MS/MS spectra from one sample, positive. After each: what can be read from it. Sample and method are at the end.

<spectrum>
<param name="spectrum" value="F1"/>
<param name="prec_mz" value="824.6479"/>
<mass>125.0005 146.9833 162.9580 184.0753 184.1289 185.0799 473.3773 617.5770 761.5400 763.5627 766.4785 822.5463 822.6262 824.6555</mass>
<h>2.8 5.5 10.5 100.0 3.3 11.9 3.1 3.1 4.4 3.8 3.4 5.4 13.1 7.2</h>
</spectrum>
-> Ion C48H91NO7P+, likely [M+H]+ of C48H90NO7P; structure open. (p = 0.78). Eluted at 11.5 min.
Fragment ions: 824.6555 precursor; 184.0753 C12H10NO+; 146.9833 C4H4O4P+

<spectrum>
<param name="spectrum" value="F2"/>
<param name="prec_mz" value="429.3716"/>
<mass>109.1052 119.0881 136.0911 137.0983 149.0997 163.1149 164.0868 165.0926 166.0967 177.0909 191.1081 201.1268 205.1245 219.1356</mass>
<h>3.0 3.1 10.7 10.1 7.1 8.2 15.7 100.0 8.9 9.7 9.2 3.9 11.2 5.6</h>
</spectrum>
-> Ion formula C29H49O2+; adduct and structure open. This scan alone may not settle the call. Eluted at 11.8 min.

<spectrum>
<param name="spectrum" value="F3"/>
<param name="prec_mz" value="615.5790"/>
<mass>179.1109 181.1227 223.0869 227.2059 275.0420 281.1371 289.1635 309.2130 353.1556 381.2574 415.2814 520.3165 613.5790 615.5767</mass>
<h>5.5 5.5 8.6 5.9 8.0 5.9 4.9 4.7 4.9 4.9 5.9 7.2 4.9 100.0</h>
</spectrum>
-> Ion formula C38H76N2NaO2+; adduct and structure open. This ion alone may not settle the call. Eluted at 12.0 min.

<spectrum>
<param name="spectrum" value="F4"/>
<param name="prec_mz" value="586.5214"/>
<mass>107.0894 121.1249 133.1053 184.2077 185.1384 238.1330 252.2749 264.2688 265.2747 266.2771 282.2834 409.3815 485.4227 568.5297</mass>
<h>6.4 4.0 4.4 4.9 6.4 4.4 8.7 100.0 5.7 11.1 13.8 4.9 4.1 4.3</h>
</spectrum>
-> Likely the lipid Cer 38:5;O2 (C38H67NO3, [M+H]+). This scan alone may not settle the call. (p = 0.80). Eluted at 11.4 min.
Fragment ions: 409.3815 C30H49+; 264.2688 C18H34N+

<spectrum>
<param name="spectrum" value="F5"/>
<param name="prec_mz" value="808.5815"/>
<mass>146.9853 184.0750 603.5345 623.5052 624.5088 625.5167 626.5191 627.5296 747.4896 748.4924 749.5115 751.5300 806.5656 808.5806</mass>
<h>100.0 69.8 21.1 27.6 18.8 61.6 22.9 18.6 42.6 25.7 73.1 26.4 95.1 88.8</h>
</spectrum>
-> Tentative composition C44H84NNaO8P+. Class: Glycerophospholipids. (p = 0.52). Eluted at 12.0 min.
Fragment ions: 808.5806 precursor; 749.5115 C41H75NaO8P+ loss of C3H9N; 623.5052 C41H67O4+; 184.0750 C12H10NO+

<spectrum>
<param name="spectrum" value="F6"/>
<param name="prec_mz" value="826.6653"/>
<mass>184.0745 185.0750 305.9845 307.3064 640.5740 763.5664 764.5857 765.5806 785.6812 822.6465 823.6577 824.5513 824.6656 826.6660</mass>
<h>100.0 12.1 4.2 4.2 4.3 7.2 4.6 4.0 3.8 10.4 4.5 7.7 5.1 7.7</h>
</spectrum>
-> Tentative composition C48H93NO7P+. (p = 0.64). Eluted at 11.5 min.
Fragment ions: 826.6660 precursor; 184.0745 C12H10NO+

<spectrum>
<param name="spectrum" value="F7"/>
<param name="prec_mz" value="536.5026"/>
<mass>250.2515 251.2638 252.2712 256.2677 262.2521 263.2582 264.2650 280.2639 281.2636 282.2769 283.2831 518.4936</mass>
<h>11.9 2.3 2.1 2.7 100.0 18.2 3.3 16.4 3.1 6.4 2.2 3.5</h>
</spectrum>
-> A weak lead: Cer 34:2;O2, C34H65NO3, [M+H]+. (p = 0.54). Eluted at 11.4 min.
Fragment ions: 280.2639 C18H34NO+; 262.2521 C18H32N+; 250.2515 C17H32N+

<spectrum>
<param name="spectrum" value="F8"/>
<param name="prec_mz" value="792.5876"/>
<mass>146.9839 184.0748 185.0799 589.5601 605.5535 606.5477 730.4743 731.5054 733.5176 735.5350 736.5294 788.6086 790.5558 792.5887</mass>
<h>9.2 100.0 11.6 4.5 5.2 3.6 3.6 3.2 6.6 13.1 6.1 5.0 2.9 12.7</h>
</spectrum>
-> A weak lead: PC O-38:6, C46H82NO7P, [M+H]+. This scan alone may not settle the call. (p = 0.69). Eluted at 11.4 min.
Fragment ions: 792.5887 precursor; 736.5294 C42H75NO7P+ loss of C4H8; 733.5176 C43H74O7P+ loss of C3H9N; 184.0748 C12H10NO+; 146.9839 C4H4O4P+

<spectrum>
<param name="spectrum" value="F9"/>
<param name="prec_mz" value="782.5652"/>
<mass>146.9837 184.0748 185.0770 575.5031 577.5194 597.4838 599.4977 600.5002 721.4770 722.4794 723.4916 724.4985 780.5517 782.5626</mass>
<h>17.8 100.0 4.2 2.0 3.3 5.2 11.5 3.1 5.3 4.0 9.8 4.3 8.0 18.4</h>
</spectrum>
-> Tentative composition C42H82NNaO8P+. Class: Glycerophospholipids. (p = 0.64). Eluted at 11.5 min.
Fragment ions: 782.5626 precursor; 723.4916 C39H73NaO8P+ loss of C3H9N; 184.0748 C12H10NO+; 146.9837 C4H4O4P+

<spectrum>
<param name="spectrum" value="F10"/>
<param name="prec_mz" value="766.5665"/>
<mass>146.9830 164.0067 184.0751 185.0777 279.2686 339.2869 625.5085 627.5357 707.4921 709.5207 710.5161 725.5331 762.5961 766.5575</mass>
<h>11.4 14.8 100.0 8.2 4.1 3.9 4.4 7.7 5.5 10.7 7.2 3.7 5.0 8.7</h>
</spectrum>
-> Tentative composition C42H82NNaO7P+. Class: Glycerophospholipids. (p = 0.57). Eluted at 12.4 min.
Fragment ions: 279.2686 C19H35O+; 184.0751 C12H10NO+; 146.9830 C4H4O4P+

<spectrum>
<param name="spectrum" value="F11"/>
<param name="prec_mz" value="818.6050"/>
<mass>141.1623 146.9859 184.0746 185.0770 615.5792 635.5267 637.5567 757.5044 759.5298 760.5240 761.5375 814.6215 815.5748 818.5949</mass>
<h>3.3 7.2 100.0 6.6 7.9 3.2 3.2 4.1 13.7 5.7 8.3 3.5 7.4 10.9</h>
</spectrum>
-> Ion C48H85NO7P+, likely [M+H]+ of C48H84NO7P; structure open. Class: Glycerophospholipids. (p = 0.82). Eluted at 11.3 min.
Fragment ions: 760.5240 C44H75NO7P+ loss of C4H10; 759.5298 C45H76O7P+ loss of C3H9N; 184.0746 C12H10NO+

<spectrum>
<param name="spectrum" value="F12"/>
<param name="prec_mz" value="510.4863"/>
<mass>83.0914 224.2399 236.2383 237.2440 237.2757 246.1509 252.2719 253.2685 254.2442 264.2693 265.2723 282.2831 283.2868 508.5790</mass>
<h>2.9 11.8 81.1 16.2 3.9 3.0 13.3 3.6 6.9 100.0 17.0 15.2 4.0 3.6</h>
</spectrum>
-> A weak lead: Cer 32:1;O2, C32H63NO3, [M+H]+. (p = 0.59). Eluted at 11.3 min.
Fragment ions: 264.2693 C18H34N+; 236.2383 C16H30N+

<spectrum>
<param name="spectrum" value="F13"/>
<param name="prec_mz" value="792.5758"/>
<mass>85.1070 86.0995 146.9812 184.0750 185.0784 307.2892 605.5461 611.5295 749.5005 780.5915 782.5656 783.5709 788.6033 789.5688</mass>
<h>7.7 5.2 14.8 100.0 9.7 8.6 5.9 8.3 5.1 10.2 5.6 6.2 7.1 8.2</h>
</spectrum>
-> A weak lead: PC 34:1;O2, C42H82NO10P, [M+H]+. (p = 0.60). Eluted at 11.8 min.
Fragment ions: 605.5461 C39H73O4+; 184.0750 C12H10NO+

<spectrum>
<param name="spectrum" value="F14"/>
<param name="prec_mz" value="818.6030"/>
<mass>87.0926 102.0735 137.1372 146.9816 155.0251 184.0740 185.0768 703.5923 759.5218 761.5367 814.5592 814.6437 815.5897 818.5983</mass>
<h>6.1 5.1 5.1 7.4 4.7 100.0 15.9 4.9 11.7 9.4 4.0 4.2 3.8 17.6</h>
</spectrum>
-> Ion C48H85NO7P+, likely [M+H]+ of C48H84NO7P; structure open. Class: Glycerophospholipids. (p = 0.84). Eluted at 12.4 min.
Fragment ions: 818.5983 precursor; 184.0740 C5H15NO4P+

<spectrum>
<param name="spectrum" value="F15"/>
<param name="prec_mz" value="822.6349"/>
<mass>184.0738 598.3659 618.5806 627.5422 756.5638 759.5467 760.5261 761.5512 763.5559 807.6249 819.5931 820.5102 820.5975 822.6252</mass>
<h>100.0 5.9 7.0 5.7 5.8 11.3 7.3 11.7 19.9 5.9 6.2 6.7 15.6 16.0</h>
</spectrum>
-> Likely the lipid PC O-40:5 (C48H88NO7P, [M+H]+). (p = 0.75). Eluted at 12.3 min.
Fragment ions: 756.5638 C46H79NO5P+ loss of C2H10O2; 618.5806 C40H76NO3+; 184.0738 C5H15NO4P+

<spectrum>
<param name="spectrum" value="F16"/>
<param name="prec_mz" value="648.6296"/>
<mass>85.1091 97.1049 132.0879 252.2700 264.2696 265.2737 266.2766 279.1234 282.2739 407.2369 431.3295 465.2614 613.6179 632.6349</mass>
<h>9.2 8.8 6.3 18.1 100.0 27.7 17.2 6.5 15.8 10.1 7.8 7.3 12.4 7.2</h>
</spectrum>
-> Tentative composition C42H82NO3+. Class: Sphingolipids. (p = 0.72). Eluted at 12.4 min.
Fragment ions: 613.6179 C42H79NO+•; 264.2696 C18H34N+; 252.2700 C17H34N+

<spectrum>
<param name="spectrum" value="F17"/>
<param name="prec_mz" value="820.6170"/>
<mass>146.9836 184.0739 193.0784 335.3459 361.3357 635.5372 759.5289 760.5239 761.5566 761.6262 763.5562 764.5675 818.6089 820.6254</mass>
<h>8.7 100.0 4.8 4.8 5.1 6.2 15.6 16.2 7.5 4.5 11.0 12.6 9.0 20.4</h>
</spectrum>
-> A weak lead: PC O-40:6, C48H86NO7P, [M+H]+. (p = 0.58). Eluted at 12.3 min.
Fragment ions: 820.6254 precursor; 764.5675 C45H81O7P+•; 184.0739 C5H15NO4P+; 146.9836 C4H4O4P+

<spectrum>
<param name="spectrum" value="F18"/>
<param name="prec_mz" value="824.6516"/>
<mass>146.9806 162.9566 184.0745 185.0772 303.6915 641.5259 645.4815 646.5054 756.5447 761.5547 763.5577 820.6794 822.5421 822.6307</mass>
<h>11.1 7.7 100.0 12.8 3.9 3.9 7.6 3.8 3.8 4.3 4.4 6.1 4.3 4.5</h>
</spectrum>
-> Likely the lipid PC O-40:4 (C48H90NO7P, [M+H]+). (p = 0.84). Eluted at 12.4 min.
Fragment ions: 645.4815 C36H70O7P+; 184.0745 C12H10NO+

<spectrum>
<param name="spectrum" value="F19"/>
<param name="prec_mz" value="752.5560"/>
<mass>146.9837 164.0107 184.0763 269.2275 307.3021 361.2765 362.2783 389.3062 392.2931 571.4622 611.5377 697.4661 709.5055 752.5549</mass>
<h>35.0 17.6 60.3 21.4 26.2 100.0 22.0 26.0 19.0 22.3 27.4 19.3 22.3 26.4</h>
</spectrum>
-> Tentative composition C43H79NO7P+. Class: Glycerophospholipids. (p = 0.83). Eluted at 12.2 min.
Fragment ions: 752.5549 precursor; 709.5055 C40H72NO7P+•; 611.5377 C41H71O3+; 389.3062 C25H41O3+; 361.2765 C26H35N+•; 269.2275 C20H29+; 184.0763 C12H10NO+; 164.0107 C4H7NO4P+; 146.9837 C4H4O4P+

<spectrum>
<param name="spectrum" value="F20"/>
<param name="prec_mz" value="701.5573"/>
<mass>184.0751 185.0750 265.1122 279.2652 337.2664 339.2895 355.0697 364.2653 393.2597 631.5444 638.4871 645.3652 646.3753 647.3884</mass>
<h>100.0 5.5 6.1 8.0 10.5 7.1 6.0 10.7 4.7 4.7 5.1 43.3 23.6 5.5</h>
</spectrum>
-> Likely the lipid SM 34:2;O2 (C39H77N2O6P, [M+H]+). (p = 0.85). Eluted at 12.0 min.
Fragment ions: 638.4871 C37H69NO5P+ loss of C2H9NO; 364.2653 C25H34NO+; 339.2895 C21H39O3+; 184.0751 C12H10NO+

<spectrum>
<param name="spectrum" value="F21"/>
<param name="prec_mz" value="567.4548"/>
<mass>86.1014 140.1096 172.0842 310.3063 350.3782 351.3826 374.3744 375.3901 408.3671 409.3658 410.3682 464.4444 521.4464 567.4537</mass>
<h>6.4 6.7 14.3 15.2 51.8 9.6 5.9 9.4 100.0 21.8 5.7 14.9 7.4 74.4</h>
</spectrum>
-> Ion C33H63N2O3S+, likely [M+H]+ of C33H62N2O3S; structure open. Class: Carboxylic acids and derivatives. (p = 0.73). Eluted at 12.0 min.
Fragment ions: 567.4537 precursor; 521.4464 C32H61N2OS+ loss of CH2O2; 464.4444 C30H58NO2+; 409.3658 C26H49O3+; 408.3671 C26H50NS+; 350.3782 C24H48N+

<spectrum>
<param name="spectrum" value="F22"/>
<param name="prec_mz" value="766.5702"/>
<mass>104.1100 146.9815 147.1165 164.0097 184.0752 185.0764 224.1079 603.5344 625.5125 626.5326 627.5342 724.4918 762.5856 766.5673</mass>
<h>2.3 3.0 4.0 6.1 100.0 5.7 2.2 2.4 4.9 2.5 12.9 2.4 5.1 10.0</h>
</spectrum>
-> Tentative composition C44H81NO7P+. Class: Glycerophospholipids. (p = 0.82). Eluted at 11.8 min.
Fragment ions: 766.5673 precursor; 627.5342 C41H71O4+; 184.0752 C12H10NO+; 164.0097 C4H7NO4P+

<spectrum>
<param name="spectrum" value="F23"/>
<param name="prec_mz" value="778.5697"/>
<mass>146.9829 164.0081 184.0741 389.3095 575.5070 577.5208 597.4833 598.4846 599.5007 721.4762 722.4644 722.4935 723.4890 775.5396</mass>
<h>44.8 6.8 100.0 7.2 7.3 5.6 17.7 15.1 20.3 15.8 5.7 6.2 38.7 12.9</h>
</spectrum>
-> Ion C45H81NO7P+, likely [M+H]+ of C45H80NO7P; structure open. Class: Glycerophospholipids. This scan alone may not settle the call. (p = 0.76). Eluted at 12.1 min.
Fragment ions: 599.5007 C39H67O4+; 598.4846 C38H64NO4+; 577.5208 C37H69O4+; 184.0741 C5H15NO4P+; 146.9829 C4H4O4P+

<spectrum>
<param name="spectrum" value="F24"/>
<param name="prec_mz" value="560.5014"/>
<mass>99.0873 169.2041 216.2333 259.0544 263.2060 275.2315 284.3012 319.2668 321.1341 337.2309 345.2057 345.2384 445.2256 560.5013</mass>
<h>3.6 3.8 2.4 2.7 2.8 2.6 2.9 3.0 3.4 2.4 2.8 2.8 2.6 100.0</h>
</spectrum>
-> Ion formula C34H67NNaO3+; adduct and structure open. This ion alone may not settle the call. Eluted at 12.5 min.

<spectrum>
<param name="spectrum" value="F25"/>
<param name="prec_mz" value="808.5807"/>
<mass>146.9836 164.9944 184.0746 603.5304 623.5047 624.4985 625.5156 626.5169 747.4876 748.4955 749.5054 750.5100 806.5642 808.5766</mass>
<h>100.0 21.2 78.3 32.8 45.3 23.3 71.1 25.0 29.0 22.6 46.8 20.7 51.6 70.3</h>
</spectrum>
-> Losses from the precursor: C3H9N to 749.5054. No confident formula. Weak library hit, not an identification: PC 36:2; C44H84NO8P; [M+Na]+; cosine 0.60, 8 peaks. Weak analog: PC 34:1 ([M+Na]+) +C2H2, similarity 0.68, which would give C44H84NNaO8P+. Eluted at 11.4 min.

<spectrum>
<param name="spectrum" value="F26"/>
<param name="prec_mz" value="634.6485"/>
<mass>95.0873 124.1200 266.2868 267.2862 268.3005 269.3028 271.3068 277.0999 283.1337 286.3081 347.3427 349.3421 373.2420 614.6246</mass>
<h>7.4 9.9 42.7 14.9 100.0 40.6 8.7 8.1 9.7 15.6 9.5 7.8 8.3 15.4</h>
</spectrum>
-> Tentative composition C42H84NO2+. Eluted at 11.3 min.

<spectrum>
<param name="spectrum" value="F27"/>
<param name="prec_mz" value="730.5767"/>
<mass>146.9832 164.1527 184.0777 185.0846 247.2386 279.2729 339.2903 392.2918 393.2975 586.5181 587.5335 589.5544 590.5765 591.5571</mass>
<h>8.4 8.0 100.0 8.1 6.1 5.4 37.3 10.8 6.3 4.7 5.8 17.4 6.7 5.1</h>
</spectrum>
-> Ion formula C41H81NO7P+; adduct and structure open. Much of the strong signal is not assigned to this ion. Eluted at 11.8 min.

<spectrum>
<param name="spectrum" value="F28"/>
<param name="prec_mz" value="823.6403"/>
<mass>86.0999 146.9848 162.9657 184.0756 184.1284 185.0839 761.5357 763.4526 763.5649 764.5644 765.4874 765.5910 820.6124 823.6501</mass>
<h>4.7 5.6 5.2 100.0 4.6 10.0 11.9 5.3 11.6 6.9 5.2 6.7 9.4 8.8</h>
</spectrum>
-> A weak lead: PC O-40:5, C48H88NO7P, [M+H]+. The selected precursor is its M+1 isotope peak. (p = 0.64). Eluted at 11.5 min.

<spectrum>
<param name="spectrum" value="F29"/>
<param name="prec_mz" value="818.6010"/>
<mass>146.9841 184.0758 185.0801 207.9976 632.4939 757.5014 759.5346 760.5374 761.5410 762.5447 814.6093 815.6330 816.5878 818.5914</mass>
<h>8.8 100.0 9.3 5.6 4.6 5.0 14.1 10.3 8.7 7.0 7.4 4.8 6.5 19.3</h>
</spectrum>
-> Likely the lipid PC O-40:7 (C48H84NO7P, [M+H]+). (p = 0.75). Eluted at 11.9 min.
Fragment ions: 762.5447 C44H77NO7P+ loss of C4H8; 760.5374 C45H77O7P+•; 759.5346 C45H76O7P+ loss of C3H9N; 184.0758 C12H10NO+; 146.9841 C4H4O4P+

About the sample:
Organism or sample type: Homo sapiens
Instrument: maXis
Study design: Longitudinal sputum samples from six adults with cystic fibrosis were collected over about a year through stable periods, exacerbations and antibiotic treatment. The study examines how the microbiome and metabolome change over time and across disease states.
Clinical group: cystic fibrosis
Method: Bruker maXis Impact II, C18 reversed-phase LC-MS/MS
Material: sputum
Extract: ethyl acetate and methanol
Study: Longitudinal CF Sputum Samples
Tags: Cystic Fibrosis
